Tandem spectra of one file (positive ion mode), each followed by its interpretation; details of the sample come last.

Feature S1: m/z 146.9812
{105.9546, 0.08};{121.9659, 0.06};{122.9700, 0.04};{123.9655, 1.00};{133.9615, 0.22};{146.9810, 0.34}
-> Reads as inorganic or metal-containing ion. Estimated probability 0.80. Retention time: 322 s.

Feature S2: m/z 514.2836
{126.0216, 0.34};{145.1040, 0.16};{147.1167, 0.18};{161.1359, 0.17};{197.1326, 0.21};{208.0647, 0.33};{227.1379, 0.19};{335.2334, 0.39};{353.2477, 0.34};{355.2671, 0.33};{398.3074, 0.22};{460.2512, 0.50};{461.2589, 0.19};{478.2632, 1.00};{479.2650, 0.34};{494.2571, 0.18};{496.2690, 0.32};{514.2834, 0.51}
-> Ion C26H44NO7S+, likely [M+H]+ of C26H43NO7S; structure open. Class: Steroids and steroid derivatives. Estimated probability 0.84. Retention time: 306 s.
Peak assignments: m/z 126.0216 C2H8NO3S+; m/z 147.1167 C11H15+; m/z 161.1359 C9H21S+; m/z 197.1326 C15H17+; m/z 208.0647 C7H14NO4S+; m/z 353.2477 C24H33O2+; m/z 461.2589 C23H41O7S+; m/z 478.2632 C26H40NO5S+
Chance of each structure for C26H43NO7S [M+H]+: 0.20 7-oxo-taurodeoxycholate, CC(CCC(=O)NCCS(=O)(=O)O)C1CCC2C3C(=O)CC4CC(O)CCC4(C)C3CC(O)C12C; 0.12 CC(CCC(=O)NCCS(=O)(=O)O)C1CCC2C3C(=O)C(O)C4CC(O)CCC4(C)C3CCC12C (in silico); 0.68 none of these

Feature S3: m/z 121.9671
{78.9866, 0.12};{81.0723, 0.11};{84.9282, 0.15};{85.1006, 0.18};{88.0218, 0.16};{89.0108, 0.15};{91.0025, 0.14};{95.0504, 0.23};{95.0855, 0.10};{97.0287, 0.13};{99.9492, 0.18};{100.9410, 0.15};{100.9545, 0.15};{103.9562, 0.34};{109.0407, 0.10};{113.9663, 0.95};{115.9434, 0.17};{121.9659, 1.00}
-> Reads as inorganic or metal-containing ion. A better scan would help confirm this. Estimated probability 0.78. Retention time: 322 s.

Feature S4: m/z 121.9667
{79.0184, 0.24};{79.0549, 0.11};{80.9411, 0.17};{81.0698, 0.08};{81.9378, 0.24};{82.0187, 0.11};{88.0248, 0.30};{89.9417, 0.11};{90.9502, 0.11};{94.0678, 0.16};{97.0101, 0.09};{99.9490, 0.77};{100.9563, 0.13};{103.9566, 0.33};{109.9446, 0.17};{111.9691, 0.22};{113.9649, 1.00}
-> Reads as inorganic or metal-containing ion. A better scan would help confirm this. Estimated probability 0.78. Retention time: 301 s.

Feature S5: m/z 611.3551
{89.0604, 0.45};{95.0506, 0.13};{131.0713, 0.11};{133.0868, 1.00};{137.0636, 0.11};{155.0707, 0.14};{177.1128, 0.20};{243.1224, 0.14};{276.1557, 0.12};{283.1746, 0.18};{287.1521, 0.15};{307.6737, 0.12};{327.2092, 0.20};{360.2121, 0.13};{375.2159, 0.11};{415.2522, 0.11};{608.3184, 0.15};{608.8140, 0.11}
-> No annotation. Retention time: 300 s.

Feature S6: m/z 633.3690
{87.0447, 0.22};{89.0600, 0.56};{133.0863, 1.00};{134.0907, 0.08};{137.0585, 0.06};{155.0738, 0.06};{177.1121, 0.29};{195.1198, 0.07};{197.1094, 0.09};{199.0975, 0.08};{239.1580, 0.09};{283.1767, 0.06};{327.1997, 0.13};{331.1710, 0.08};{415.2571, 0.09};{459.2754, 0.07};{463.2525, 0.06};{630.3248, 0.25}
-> No confident match or formula. Retention time: 303 s.

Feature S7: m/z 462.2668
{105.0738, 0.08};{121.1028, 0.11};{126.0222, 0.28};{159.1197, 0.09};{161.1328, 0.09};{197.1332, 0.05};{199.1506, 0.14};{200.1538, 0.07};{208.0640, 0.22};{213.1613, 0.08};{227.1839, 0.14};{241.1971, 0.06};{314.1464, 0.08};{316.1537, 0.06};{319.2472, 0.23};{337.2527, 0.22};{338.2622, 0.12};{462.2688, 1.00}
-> Ion C26H40NO4S+, likely [M+H-2H2O]+ of C26H43NO6S; structure open. Estimated probability 0.84. Retention time: 312 s.
Peak assignments: m/z 105.0738 C5H13S+; m/z 121.1028 C9H13+; m/z 126.0222 C2H8NO3S+; m/z 161.1328 C12H17+; m/z 197.1332 C15H17+; m/z 208.0640 C7H14NO4S+; m/z 227.1839 C14H27S+; m/z 241.1971 C18H25+; m/z 316.1537 C18H22NO4+; m/z 319.2472 C21H35S+; m/z 337.2527 C24H33O+; m/z 338.2622 C24H34O+•; m/z 462.2688 C26H40NO4S+ precursor

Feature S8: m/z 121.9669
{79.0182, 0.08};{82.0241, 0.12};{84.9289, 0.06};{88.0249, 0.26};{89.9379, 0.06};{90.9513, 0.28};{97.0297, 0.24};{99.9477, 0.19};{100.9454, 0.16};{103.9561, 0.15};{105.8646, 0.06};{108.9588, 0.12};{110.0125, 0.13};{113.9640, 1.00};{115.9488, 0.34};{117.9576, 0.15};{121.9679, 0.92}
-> Reads as inorganic or metal-containing ion. Estimated probability 0.80. Retention time: 305 s.

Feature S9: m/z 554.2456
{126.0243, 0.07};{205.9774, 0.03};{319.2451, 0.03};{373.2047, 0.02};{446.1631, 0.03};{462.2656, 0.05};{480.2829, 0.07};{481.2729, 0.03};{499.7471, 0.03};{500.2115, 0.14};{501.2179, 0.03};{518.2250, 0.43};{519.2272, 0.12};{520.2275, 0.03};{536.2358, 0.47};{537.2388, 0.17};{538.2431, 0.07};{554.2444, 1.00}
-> Mass differences fit H2O to 536.2358, 2 H2O to 518.2250. Retention time: 308 s.

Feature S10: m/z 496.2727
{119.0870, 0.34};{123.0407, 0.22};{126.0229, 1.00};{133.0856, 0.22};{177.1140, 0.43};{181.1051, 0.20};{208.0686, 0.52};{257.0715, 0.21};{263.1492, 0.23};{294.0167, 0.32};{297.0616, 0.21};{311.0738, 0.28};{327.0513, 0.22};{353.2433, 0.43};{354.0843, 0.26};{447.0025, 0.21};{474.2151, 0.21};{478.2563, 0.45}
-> Tentative composition C26H42NO6S+. Much of the strong signal is not assigned to this ion. Retention time: 299 s.

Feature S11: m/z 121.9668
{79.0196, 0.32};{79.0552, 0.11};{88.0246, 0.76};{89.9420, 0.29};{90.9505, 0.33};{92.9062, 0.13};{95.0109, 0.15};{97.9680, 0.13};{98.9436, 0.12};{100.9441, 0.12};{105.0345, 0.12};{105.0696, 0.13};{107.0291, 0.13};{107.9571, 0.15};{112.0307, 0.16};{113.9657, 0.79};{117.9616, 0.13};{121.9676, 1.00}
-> Reads as inorganic or metal-containing ion. A better scan would help confirm this. Estimated probability 0.78. Retention time: 302 s.

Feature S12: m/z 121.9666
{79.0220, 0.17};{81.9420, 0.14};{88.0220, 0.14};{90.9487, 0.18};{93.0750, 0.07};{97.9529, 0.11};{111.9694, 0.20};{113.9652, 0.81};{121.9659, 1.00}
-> Reads as inorganic or metal-containing ion. Estimated probability 0.80. Retention time: 319 s.

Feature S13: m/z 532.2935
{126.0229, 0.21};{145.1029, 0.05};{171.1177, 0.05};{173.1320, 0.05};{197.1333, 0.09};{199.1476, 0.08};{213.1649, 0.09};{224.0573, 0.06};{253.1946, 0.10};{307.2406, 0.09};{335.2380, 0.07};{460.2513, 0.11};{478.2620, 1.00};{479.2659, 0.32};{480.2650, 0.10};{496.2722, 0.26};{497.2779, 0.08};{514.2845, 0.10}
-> Tentatively CC(CC(O)C(=O)NCCS(=O)(=O)O)C1CCC2C3C(O)CC4CC(O)CCC4(C)C3CC(O)C12C or a related isomer (C26H45NO8S, [M+H]+). Estimated probability 0.51. Retention time: 320 s.
Peak assignments: m/z 126.0229 C2H8NO3S+; m/z 145.1029 C11H13+; m/z 171.1177 C13H15+; m/z 197.1333 C15H17+; m/z 213.1649 C16H21+; m/z 224.0573 C10H10NO5+; m/z 253.1946 C19H25+; m/z 335.2380 C24H31O+; m/z 496.2722 C26H42NO6S+; m/z 514.2845 C26H44NO7S+
Chance of each structure for C26H45NO8S [M+H]+: 0.31 CC(CC(O)C(=O)NCCS(=O)(=O)O)C1CCC2C3C(O)CC4CC(O)CCC4(C)C3CC(O)C12C; 0.03 CC(CC(O)C(=O)NCCS(=O)(=O)O)C1CC(O)C2C3C(O)CC4CC(O)CCC4(C)C3CCC12C; 0.66 none of these

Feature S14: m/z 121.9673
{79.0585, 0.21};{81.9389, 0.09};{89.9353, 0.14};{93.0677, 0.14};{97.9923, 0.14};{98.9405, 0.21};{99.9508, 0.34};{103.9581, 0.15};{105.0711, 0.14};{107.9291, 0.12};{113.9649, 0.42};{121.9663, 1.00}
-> Reads as inorganic or metal-containing ion. A better scan would help confirm this. Estimated probability 0.78. Retention time: 320 s.

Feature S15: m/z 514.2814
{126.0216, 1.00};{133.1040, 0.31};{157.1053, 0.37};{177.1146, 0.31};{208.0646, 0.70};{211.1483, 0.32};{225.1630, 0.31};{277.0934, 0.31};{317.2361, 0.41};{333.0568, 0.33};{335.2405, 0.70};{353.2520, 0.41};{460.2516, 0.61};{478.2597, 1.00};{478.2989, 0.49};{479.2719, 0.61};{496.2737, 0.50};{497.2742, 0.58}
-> Tentative composition C26H44NO7S+. Class: Steroids and steroid derivatives. Estimated probability 0.59. Retention time: 300 s.
Peak assignments: m/z 126.0216 C2H8NO3S+; m/z 157.1053 C9H17S+; m/z 208.0646 C7H14NO4S+; m/z 211.1483 C16H19+; m/z 277.0934 C18H15NS+•; m/z 317.2361 C20H31NO2+•; m/z 353.2520 C21H37O2S+; m/z 479.2719 C26H41NO5S+•; m/z 496.2737 C26H42NO6S+
Chance of each structure for C26H43NO7S [M+H]+: 0.31 7-oxo-taurodeoxycholate, CC(CCC(=O)NCCS(=O)(=O)O)C1CCC2C3C(=O)CC4CC(O)CCC4(C)C3CC(O)C12C; 0.69 none of these

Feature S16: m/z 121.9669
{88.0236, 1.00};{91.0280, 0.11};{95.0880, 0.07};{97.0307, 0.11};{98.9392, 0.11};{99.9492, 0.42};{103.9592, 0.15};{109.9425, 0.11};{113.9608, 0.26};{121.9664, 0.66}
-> Reads as inorganic or metal-containing ion. A better scan would help confirm this. Estimated probability 0.78. Retention time: 307 s.

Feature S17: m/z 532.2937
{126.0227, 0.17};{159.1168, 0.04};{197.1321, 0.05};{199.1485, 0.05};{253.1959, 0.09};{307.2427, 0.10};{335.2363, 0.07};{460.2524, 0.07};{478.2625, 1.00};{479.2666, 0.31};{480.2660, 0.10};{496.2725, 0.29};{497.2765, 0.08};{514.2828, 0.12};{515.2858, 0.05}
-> Tentatively CC(CC(O)C(=O)NCCS(=O)(=O)O)C1CCC2C3C(O)CC4CC(O)CCC4(C)C3CC(O)C12C or a related isomer (C26H45NO8S, [M+H]+). Class: Steroids and steroid derivatives. Estimated probability 0.51. Retention time: 321 s.
Peak assignments: m/z 126.0227 C2H8NO3S+; m/z 159.1168 C12H15+; m/z 197.1321 C15H17+; m/z 199.1485 C15H19+; m/z 253.1959 C19H25+; m/z 307.2427 C23H31+; m/z 335.2363 C24H31O+; m/z 460.2524 C26H38NO4S+; m/z 478.2625 C26H40NO5S+; m/z 496.2725 C26H42NO6S+; m/z 514.2828 C26H44NO7S+
Chance of each structure for C26H45NO8S [M+H]+: 0.31 CC(CC(O)C(=O)NCCS(=O)(=O)O)C1CCC2C3C(O)CC4CC(O)CCC4(C)C3CC(O)C12C; 0.03 CC(CC(O)C(=O)NCCS(=O)(=O)O)C1CC(O)C2C3C(O)CC4CC(O)CCC4(C)C3CCC12C; 0.66 none of these

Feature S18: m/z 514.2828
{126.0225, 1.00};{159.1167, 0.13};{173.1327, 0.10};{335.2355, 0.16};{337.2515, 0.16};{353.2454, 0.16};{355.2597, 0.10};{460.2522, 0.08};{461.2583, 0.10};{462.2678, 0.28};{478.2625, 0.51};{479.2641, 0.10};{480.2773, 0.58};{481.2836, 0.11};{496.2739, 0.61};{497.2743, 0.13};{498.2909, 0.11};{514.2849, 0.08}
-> Ion C26H44NO7S+, likely [M+H]+ of C26H43NO7S; structure open. Class: Steroids and steroid derivatives. Estimated probability 0.83. Retention time: 322 s.
Peak assignments: m/z 126.0225 C2H8NO3S+; m/z 159.1167 C12H15+; m/z 173.1327 C13H17+; m/z 460.2522 C26H38NO4S+; m/z 461.2583 C23H41O7S+; m/z 478.2625 C26H40NO5S+; m/z 496.2739 C26H42NO6S+; m/z 514.2849 C26H44NO7S+ precursor
Chance of each structure for C26H43NO7S [M+H]+: 0.11 CC(CCC(=O)NCCS(=O)(=O)O)C1CCC2C3C(=O)C(O)C4CC(O)CCC4(C)C3CCC12C (in silico); 0.09 7-oxo-taurodeoxycholate, CC(CCC(=O)NCCS(=O)(=O)O)C1CCC2C3C(=O)CC4CC(O)CCC4(C)C3CC(O)C12C; 0.80 none of these

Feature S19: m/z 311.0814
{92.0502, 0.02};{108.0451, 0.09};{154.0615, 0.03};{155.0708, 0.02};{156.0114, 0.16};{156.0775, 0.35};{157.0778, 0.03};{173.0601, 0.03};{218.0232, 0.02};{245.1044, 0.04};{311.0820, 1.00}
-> Likely Sulfadimethoxine, COc1cc(NS(=O)(=O)c2ccc(N)cc2)nc(OC)n1 (C12H14N4O4S, [M+H]+). Class: Benzene and substituted derivatives. Estimated probability 0.78. Retention time: 301 s.
Peak assignments: m/z 92.0502 C6H6N+ from *c1ccc(N)cc1; m/z 108.0451 C6H6NO+; m/z 154.0615 C6H8N3O2+ from *Nc1cc(OC)nc(OC)n1; m/z 155.0708 C8H11O3+; m/z 156.0114 C6H6NO2S+ from *S(=O)(=O)c1ccc(N)cc1; m/z 156.0775 C6H10N3O2+ from *Nc1cc(OC)nc(OC)n1; m/z 218.0232 C6H8N3O4S+ from *S(=O)(=O)Nc1cc(OC)nc(OC)n1; m/z 245.1044 C12H13N4O2+; m/z 311.0820 C12H15N4O4S+ precursor
Chance of each structure for C12H14N4O4S [M+H]+: 0.78 Sulfadimethoxine, COc1cc(NS(=O)(=O)c2ccc(N)cc2)nc(OC)n1; 0.09 sulphamoprine, COc1cc(OC)nc(NS(=O)(=O)c2ccc(N)cc2)n1; 0.05 Sulfadoxine, COc1ncnc(NS(=O)(=O)c2ccc(N)cc2)c1OC; 0.08 none of these

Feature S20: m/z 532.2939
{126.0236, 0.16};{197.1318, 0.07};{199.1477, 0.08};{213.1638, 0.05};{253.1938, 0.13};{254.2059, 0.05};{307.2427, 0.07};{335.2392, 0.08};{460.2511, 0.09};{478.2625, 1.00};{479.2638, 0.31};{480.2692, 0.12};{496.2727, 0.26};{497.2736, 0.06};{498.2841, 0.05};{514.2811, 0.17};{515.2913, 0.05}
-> Tentatively CC(CC(O)C(=O)NCCS(=O)(=O)O)C1CCC2C3C(O)CC4CC(O)CCC4(C)C3CC(O)C12C or a related isomer (C26H45NO8S, [M+H]+). Estimated probability 0.51. Retention time: 322 s.
Peak assignments: m/z 199.1477 C15H19+; m/z 213.1638 C16H21+; m/z 307.2427 C23H31+; m/z 335.2392 C24H31O+; m/z 478.2625 C26H40NO5S+; m/z 496.2727 C26H42NO6S+
Chance of each structure for C26H45NO8S [M+H]+: 0.31 CC(CC(O)C(=O)NCCS(=O)(=O)O)C1CCC2C3C(O)CC4CC(O)CCC4(C)C3CC(O)C12C; 0.03 CC(CC(O)C(=O)NCCS(=O)(=O)O)C1CC(O)C2C3C(O)CC4CC(O)CCC4(C)C3CCC12C; 0.66 none of these

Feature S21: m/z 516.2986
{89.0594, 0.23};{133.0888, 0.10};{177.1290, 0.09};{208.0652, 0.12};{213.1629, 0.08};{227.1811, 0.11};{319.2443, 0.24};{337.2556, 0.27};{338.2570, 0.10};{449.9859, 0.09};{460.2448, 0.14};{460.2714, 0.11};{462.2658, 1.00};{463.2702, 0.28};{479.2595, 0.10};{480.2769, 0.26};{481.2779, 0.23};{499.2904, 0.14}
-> [M+H]+ of C26H45NO7S; probably Taurocholic acid, CC(CCC(=O)NCCS(=O)(=O)O)C1CCC2C3C(O)CC4CC(O)CCC4(C)C3CC(O)C12C or a near isomer. Class: Steroids and steroid derivatives. Estimated probability 0.81. Retention time: 304 s.
Peak assignments: m/z 177.1290 C12H17O+; m/z 208.0652 C7H14NO4S+; m/z 227.1811 C17H23+; m/z 319.2443 C24H31+; m/z 480.2769 C26H42NO5S+
Chance of each structure for C26H45NO7S [M+H]+: 0.17 Taurocholic acid, CC(CCC(=O)NCCS(=O)(=O)O)C1CCC2C3C(O)CC4CC(O)CCC4(C)C3CC(O)C12C; 0.11 CC(CCC(=O)NCCS(=O)(=O)O)C1CCC2C3(O)CCC4CC(O)CCC4(C)C3CC(O)C12C; 0.10 taurohyocholic acid, CC(CCC(=O)NCCS(=O)(=O)O)C1CCC2C3C(O)C(O)C4CC(O)CCC4(C)C3CCC12C; 0.62 none of these

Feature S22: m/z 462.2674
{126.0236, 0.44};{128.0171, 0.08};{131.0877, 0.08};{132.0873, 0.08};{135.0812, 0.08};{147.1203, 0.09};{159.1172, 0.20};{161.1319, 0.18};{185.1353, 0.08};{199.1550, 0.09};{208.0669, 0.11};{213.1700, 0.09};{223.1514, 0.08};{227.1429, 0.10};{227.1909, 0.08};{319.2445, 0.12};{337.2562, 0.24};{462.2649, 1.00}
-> Unknown. Retention time: 313 s.

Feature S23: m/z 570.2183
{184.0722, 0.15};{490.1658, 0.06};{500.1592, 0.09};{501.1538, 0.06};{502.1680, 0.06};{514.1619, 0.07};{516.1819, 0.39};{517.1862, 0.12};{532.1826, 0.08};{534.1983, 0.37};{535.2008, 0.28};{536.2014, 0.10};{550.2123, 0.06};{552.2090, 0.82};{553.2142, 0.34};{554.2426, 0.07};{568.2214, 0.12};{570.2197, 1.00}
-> Mass differences fit H2O to 552.2090, 2 H2O to 534.1983. Candidate ion formulas, none certain: C27H35ClF2N3O6+ (score 0.11, explains 74%). Retention time: 314 s.

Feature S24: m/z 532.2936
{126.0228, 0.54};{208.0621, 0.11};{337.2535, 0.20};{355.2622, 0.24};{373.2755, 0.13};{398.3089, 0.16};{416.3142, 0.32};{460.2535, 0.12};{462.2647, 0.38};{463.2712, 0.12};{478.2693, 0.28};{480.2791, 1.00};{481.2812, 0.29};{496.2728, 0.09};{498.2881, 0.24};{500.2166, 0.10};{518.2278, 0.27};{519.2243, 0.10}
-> Ion C26H46NO8S+, likely [M+H]+ of C26H45NO8S; structure open. Retention time: 307 s.

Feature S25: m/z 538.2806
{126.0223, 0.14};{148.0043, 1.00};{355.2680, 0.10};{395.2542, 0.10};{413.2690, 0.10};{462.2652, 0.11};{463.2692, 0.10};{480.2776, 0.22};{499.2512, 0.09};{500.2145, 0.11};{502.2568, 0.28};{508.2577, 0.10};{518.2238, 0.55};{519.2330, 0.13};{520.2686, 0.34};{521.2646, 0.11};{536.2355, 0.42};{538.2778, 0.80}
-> No annotation. Retention time: 314 s.

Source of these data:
Organism or sample type: Mus musculus
MS platform: maXis 4G
Study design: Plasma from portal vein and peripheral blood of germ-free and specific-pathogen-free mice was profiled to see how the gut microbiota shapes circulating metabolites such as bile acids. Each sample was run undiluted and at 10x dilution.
Dose: 10x dilution
Setting: germ-free
Extract: methanol
Material: portal vein blood plasma
Data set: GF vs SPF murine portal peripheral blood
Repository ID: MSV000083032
